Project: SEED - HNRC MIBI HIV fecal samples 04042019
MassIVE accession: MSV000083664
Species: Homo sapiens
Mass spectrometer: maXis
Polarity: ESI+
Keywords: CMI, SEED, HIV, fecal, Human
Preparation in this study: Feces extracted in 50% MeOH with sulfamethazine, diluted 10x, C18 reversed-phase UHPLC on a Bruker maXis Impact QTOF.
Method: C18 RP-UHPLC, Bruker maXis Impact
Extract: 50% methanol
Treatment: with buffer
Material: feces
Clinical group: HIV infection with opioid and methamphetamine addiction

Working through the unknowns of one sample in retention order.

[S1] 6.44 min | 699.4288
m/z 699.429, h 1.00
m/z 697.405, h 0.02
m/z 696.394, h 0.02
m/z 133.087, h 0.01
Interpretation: Composition C35H64NaO12+; not identified further. Another ion of the same compound would help confirm this.

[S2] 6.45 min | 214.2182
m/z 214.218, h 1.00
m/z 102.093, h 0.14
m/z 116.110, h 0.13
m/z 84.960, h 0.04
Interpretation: Composition C13H28NO+; not identified further. This scan alone may not settle the call.

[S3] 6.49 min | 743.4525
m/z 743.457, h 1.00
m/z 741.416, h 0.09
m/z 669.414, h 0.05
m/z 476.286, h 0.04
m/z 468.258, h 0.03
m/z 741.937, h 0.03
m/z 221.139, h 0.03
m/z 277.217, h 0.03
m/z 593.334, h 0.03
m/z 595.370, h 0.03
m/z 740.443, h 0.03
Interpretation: Ion formula probably C37H68NaO13+. Another ion of the same compound would help confirm this.
